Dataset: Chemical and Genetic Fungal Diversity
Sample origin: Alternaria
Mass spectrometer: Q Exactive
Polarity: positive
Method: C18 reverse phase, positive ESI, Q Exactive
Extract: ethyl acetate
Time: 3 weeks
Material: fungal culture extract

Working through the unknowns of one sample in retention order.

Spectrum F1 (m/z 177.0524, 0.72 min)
++++ [> 50 %]: 119.0493 [C8H7O+ (loss of C2H2O2)]	177.0543 [C10H9O3+ precursor]
+++ [20–50 %]: 58.0655	121.0648 [C8H9O+ (loss of C2O2)]	131.0493 [C9H7O+ (loss of CH2O2)]	135.0442 [C8H7O2+ (loss of C2H2O)]	146.9615	149.0599 [C9H9O2+ (loss of CO)]	150.0914	159.0443 [C10H7O2+ (loss of H2O)]
++ [5–20 %]: 73.0285 [C3H5O2+ (loss of C7H4O)]	79.0543 [C6H7+ (loss of C4H2O3)]	88.0217	91.0543 [C7H7+ (loss of C3H2O3)]	93.0700 [C7H9+ (loss of C3O3)]	95.0855	100.0395	103.0542 [C8H7+ (loss of C2H2O3)]	105.0701 [C8H9+ (loss of C2O3)]	107.0491 [C7H7O+ (loss of C3H2O2)]	107.0854	121.1014	125.0027	128.9509	130.0652	131.0855	133.0648 [C9H9O+ (loss of CO2)]	136.0757	139.0727	149.0962	151.0731	153.9558	158.0072	159.1172	160.0404	160.0758
ID: Likely formula C10H8O3 ([M+H]+, ion C10H9O3+). Estimated probability 0.74.

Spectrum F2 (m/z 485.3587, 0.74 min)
++++ [> 50 %]: 184.1698 [C11H22NO+]	485.3587 [C26H49N2O6+ precursor]
+++ [20–50 %]: 102.0915 [C5H12NO+]
++ [5–20 %]: 84.0808 [C5H10N+]	185.1731	385.2696 [C20H37N2O5+ (loss of C6H12O)]
+ [≤ 5 %]: 123.1170	128.1071 [C7H14NO+]	202.1075	227.1391	245.1498	285.1806	302.1961	345.2389
ID: Best ion formula, uncertain: C26H49N2O6+. Estimated probability 0.50.
Chance of each structure for C26H48N2O6 [M+H]+: CC1(C)CC(O)CC(C)(C)N1CCOC(=O)CCC(=O)OCCN1C(C)(C)CC(O)CC1(C)C (in silico) 0.16; none of these 0.84

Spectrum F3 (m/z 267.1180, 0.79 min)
++++ [> 50 %]: 205.0811 [C6H10N6NaO+ (loss of C2H6O2)]
+++ [20–50 %]: 237.1073 [C7H14N6NaO2+ (loss of CH2O)]
++ [5–20 %]: 70.0653 [C4H8N+ (loss of C4H8N5NaO3)]	125.0599	136.0620 [C5H6N5+ (loss of C3H10NNaO3)]	173.0548	204.9977	223.0082	267.1173 [C8H16N6NaO3+ precursor]
+ [≤ 5 %]: 81.0700	86.0601	95.0857	137.0599	139.0755	141.0660	142.0863	163.0754	175.0705	177.0026	206.0841	227.0006	245.0113	248.9873
ID: Best ion formula, uncertain: C8H16N6NaO3+. Estimated probability 0.67.
Chance of each structure for C8H16N6O3 [M+Na]+: COCN(COC)c1nc(N)nc(NCO)n1 0.20; COCNc1nc(NCO)nc(NCOC)n1 0.11; COCNc1nc(N)nc(N(CO)COC)n1 0.07; none of these 0.62

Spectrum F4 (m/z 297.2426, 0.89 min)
++++ [> 50 %]: 136.0619	279.2319 [C18H31O2+ (loss of H2O)]
+++ [20–50 %]: 67.0544 [C5H7+]	71.0857 [C5H11+]	81.0699 [C6H9+]	95.0856 [C7H11+]	97.1012 [C7H13+]	99.0805 [C6H11O+ (loss of C12H22O2)]	109.1012 [C8H13+ (loss of C10H20O3)]
++ [5–20 %]: 55.0546 [C4H7+]	57.0702 [C4H9+]	69.0700 [C5H9+]	83.0855 [C6H11+]	93.0699 [C7H9+]	107.0856 [C8H11+ (loss of C10H22O3)]	121.1012 [C9H13+ (loss of C9H20O3)]	123.1171 [C9H15+ (loss of C9H18O3)]	125.0962 [C8H13O+ (loss of C10H20O2)]	135.1168 [C10H15+ (loss of C8H18O3)]	137.1328 [C10H17+ (loss of C8H16O3)]	147.1172 [C11H15+ (loss of C7H18O3)]	149.1325 [C11H17+ (loss of C7H16O3)]	153.1278 [C10H17O+ (loss of C8H16O2)]	155.0705 [C8H11O3+ (loss of C10H22)]	163.0755	163.1478 [C12H19+ (loss of C6H14O3)]	169.0497	183.1381 [C11H19O2+ (loss of C7H14O)]	189.1119	243.2111 [C18H27+ (loss of 3 H2O)]	256.2638	257.0342	261.0240	261.2216 [C18H29O+ (loss of 2 H2O)]	274.0077	297.2411 [C18H33O3+ precursor]
ID: Ion formula C18H33O3+; adduct and structure open. Estimated probability 1.00.

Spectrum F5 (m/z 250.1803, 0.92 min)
++++ [> 50 %]: 70.0653 [C4H8N+ (loss of C11H16O2)]	96.0444 [C5H6NO+ (loss of C10H18O)]	250.1802 [C15H24NO2+ precursor]
+++ [20–50 %]: 125.0962 [C8H13O+ (loss of C7H11NO)]
++ [5–20 %]: 55.0546 [C4H7+ (loss of C11H17NO2)]	67.0544 [C5H7+ (loss of C10H17NO2)]	81.0700 [C6H9+ (loss of C9H15NO2)]	97.1012 [C7H13+ (loss of C8H11NO2)]	107.0856 [C8H11+ (loss of C7H13NO2)]	120.0808 [C8H10N+ (loss of C7H14O2)]	123.0441 [C7H7O2+ (loss of C8H17N)]	151.0390	169.0496	197.0284	206.0336	225.0071	243.0178
+ [≤ 5 %]: 68.0497	69.0700	79.0543	95.0492	95.0856	126.0913	135.1171	152.0705	153.1275	180.1020 [C10H14NO2+ (loss of C5H10)]	181.1223 [C11H17O2+ (loss of C4H7N)]	188.0230	191.0670	191.0822	199.0279	205.0856	209.0420	232.1696	233.0793
ID: Likely formula C15H23NO2 ([M+H]+, ion C15H24NO2+). Estimated probability 0.73.
Chance of each structure for C15H23NO2 [M+H]+: 1-(2,3-dihydro-1H-pyrrol-1-yl)-2-methyldec-8-ene-1,3-dione, CC=CCCCCC(=O)C(C)C(=O)N1C=CCC1 0.51; none of these 0.49

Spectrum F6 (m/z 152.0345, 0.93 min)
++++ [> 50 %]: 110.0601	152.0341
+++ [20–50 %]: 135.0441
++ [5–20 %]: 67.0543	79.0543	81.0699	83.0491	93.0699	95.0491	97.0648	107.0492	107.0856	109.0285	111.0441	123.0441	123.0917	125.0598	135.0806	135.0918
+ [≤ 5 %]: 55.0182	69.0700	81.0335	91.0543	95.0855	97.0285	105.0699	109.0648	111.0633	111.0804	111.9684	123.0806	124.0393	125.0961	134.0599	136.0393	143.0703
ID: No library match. Formula: undetermined. Losses from the precursor: HNCO to 109.0285. Fragments with one fitting formula: 109.0285 C6H5O2+, 55.0182 C3H3O+.

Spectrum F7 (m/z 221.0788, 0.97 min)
++++ [> 50 %]: 221.0798 [C10H14NaO4+ precursor]
+++ [20–50 %]: 120.0575 [C8H8O+•]	175.0752	203.0694
++ [5–20 %]: 56.9650	58.0655	67.0545 [C5H7+ (loss of C5H7NaO4)]	74.9310	80.0262 [C5H4O+•]	81.0700 [C6H9+ (loss of C4H5NaO4)]	91.0543 [C7H7+ (loss of C3H7NaO4)]	93.0701 [C7H9+ (loss of C3H5NaO4)]	95.0855 [C7H11+ (loss of C3H3NaO4)]	105.0701 [C8H9+ (loss of C2H5NaO4)]	107.0855 [C8H11+ (loss of C2H3NaO4)]	109.1013 [C8H13+ (loss of C2HNaO4)]	119.0490 [C8H7O+ (loss of C2H7NaO3)]	119.0855 [C9H11+ (loss of CH3NaO4)]	123.0441 [C7H7O2+ (loss of C3H7NaO2)]	123.1168	133.1010	137.0361	137.0596 [C8H9O2+ (loss of C2H5NaO2)]	147.0807 [C10H11O+ (loss of H3NaO3)]	161.0599 [C10H9O2+ (loss of H5NaO2)]	161.0961	161.1323	163.0752 [C10H11O2+ (loss of H3NaO2)]	171.1254	173.9973	175.1110	178.1232	181.0851 [C10H13O3+ (loss of HNaO)]	189.0031	193.0862	198.0081
ID: Best ion formula, uncertain: C10H14NaO4+. This scan alone may not settle the call. Estimated probability 0.76.
Chance of each structure for C10H14O4 [M+Na]+: Guaifenesin, COc1ccccc1OCC(O)CO 0.11; none of these 0.89

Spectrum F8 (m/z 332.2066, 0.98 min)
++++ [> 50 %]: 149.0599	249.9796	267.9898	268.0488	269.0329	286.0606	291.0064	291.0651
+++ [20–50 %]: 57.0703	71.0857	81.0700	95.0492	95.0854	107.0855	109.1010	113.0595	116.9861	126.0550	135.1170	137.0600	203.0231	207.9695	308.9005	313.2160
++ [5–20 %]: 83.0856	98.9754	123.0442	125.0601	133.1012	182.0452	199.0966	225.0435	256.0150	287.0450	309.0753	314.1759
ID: Best ion formula, uncertain: C16H30NO6+. This scan alone may not settle the call.

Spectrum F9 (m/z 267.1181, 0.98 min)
++++ [> 50 %]: 205.0809 [C6H10N6NaO+ (loss of C2H6O2)]
+++ [20–50 %]: 203.0227	237.1070 [C7H14N6NaO2+ (loss of CH2O)]
++ [5–20 %]: 70.0652 [C4H8N+ (loss of C4H8N5NaO3)]	74.0601 [C3H8NO+ (loss of C5H8N5NaO2)]	95.0855	98.9754	116.9858	136.0619 [C5H6N5+ (loss of C3H10NNaO3)]	141.0659 [C6H9N2O2+ (loss of C2H7N4NaO)]	175.0704	221.0330	267.1160 [C8H16N6NaO3+ precursor]
+ [≤ 5 %]: 57.0702	67.0543	69.0699	71.0856	81.0699	86.0601 [C4H8NO+ (loss of C4H8N5NaO2)]	109.1013	120.0808	125.0597	126.0913	134.9966	137.0597	142.0863	166.0865	173.0548	185.0122	204.9979	206.0844	206.1538	223.0084	227.0016	245.0473	248.1646
ID: Best ion formula, uncertain: C8H16N6NaO3+. Estimated probability 0.68.
Chance of each structure for C8H16N6O3 [M+Na]+: COCN(COC)c1nc(N)nc(NCO)n1 0.29; COCNc1nc(NCO)nc(NCOC)n1 0.12; none of these 0.59

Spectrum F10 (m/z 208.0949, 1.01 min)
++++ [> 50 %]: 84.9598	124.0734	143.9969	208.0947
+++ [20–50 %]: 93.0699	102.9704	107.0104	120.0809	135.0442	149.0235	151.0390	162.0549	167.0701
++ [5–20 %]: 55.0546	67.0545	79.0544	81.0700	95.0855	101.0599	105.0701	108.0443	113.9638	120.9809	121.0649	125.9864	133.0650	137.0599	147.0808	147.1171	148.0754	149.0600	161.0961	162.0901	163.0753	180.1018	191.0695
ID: Ion formula C9H15NNaO3+; adduct and structure open. Another ion of the same compound would help confirm this.

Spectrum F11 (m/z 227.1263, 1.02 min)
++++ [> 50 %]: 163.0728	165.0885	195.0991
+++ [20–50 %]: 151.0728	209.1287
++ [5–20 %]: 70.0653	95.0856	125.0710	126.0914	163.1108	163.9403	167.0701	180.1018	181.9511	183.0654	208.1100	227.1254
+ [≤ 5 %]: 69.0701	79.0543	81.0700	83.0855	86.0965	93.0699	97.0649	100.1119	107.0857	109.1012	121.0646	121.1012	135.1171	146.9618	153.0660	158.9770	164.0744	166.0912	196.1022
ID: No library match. Formula: undetermined. Losses from the precursor: CH4O to 195.0991. Fragments with one fitting formula: 95.0856 C7H11+, 70.0653 C4H8N+.

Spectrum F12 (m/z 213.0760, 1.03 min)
++++ [> 50 %]: 131.0492 [C9H7O+ (loss of CH6O4)]	149.0598 [C9H9O2+ (loss of CH2O2 + H2O)]	151.0729	172.0968	195.0652 [C10H11O4+ (loss of H2O)]	213.0757 [C10H13O5+ precursor]
+++ [20–50 %]: 57.0702 [C4H9+ (loss of C6H4O5)]	107.0492 [C7H7O+ (loss of C3H6O4)]	135.0441 [C8H7O2+ (loss of C2H6O3)]	152.0342	153.0546 [C8H9O3+ (loss of C2H4O2)]	172.0427	177.0546 [C10H9O3+ (loss of 2 H2O)]
++ [5–20 %]: 79.0543 [C6H7+ (loss of C4H6O5)]	81.0700 [C6H9+ (loss of C4H4O5)]	85.0648 [C5H9O+ (loss of C5H4O4)]	86.0964	93.0699 [C7H9+ (loss of C3H4O5)]	95.0492 [C6H7O+ (loss of C4H6O4)]	105.0700 [C8H9+ (loss of C2H4O5)]	109.0523	121.0648 [C8H9O+ (loss of C2H4O4)]	125.0598 [C7H9O2+ (loss of C3H4O3)]	133.0649 [C9H9O+ (loss of CH4O4)]	137.0599 [C8H9O2+ (loss of C2H4O3)]	155.0400	157.0193	159.0441 [C10H7O2+ (loss of 3 H2O)]	163.0727	167.0703 [C9H11O3+ (loss of CH2O2)]	170.0812	197.0507
+ [≤ 5 %]: 128.0342	150.0633	195.0998	196.0692
ID: Likely formula C10H12O5 ([M+H]+, ion C10H13O5+). Estimated probability 0.76.

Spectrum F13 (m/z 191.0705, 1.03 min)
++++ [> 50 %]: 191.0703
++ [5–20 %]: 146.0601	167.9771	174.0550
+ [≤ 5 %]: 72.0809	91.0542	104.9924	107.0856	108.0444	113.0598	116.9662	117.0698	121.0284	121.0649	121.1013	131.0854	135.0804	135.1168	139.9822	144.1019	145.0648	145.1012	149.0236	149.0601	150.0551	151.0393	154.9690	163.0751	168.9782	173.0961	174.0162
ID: Best ion formula, uncertain: C11H11O3+. This scan alone may not settle the call.

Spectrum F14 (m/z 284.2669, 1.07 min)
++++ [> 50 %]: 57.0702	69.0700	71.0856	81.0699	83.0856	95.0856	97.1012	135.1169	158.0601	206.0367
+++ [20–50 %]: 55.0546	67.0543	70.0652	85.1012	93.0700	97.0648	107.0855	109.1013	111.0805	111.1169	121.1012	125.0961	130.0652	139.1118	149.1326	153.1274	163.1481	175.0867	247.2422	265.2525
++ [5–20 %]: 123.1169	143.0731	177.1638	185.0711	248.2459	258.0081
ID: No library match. Formula: undetermined. Fragments with one fitting formula: 83.0856 C6H11+, 81.0699 C6H9+, 71.0856 C5H11+, 70.0652 C4H8N+, 69.0700 C5H9+, 67.0543 C5H7+, 57.0702 C4H9+, 55.0546 C4H7+.

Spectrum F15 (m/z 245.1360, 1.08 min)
++++ [> 50 %]: 165.0884 [C6H9N6+ (loss of C2H8O3)]	195.0990 [C7H11N6O+ (loss of CH6O2)]
+++ [20–50 %]: 151.0727
++ [5–20 %]: 163.0728 [C6H7N6+ (loss of C2H10O3)]	181.0834 [C6H9N6O+ (loss of C2H8O2)]	227.1251 [C8H15N6O2+ (loss of H2O)]
+ [≤ 5 %]: 81.0700	95.0856	119.0855	133.1012	147.1168	161.1325	166.0928	175.1479	183.0990	196.1025	213.1096 [C7H13N6O2+ (loss of CH4O)]
ID: Best ion formula, uncertain: C8H17N6O3+. Estimated probability 0.70.
Chance of each structure for C8H16N6O3 [M+H]+: COCNc1nc(NCO)nc(NCOC)n1 0.30; COCN(COC)c1nc(N)nc(NCO)n1 0.18; none of these 0.52

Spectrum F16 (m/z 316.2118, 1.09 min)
++++ [> 50 %]: 216.1231 [C10H18NO4+ (loss of C6H12O)]	316.2116 [C16H30NO5+ precursor]
++ [5–20 %]: 102.0914 [C5H12NO+]	123.1168 [C9H15+ (loss of C7H15NO5)]	159.0652 [C7H11O4+ (loss of C9H19NO)]	163.0753 [C10H11O2+ (loss of C6H19NO3)]	165.0910 [C10H13O2+ (loss of C6H17NO3)]	176.0918 [C7H14NO4+ (loss of C9H16O)]	181.0859
+ [≤ 5 %]: 57.0702	81.0699	84.0808	85.0648 [C5H9O+]	99.0439	115.0390 [C5H7O3+]	144.0656	164.0832	184.1694	217.1265	260.1490
ID: [M+H]+ of C16H29NO5; best candidate, uncertain: COC(=O)CCC(=O)OCCN1C(C)(C)CC(O)CC1(C)C. Estimated probability 0.64.
Chance of each structure for C16H29NO5 [M+H]+: COC(=O)CCC(=O)OCCN1C(C)(C)CC(O)CC1(C)C 0.64; C=C(CC(=O)OC)OOCCN1C(C)(C)CC(O)CC1(C)C 0.06; COC(=O)CCC(=O)OCCN1C(C)(C)CCC(O)C1(C)C 0.03; none of these 0.27
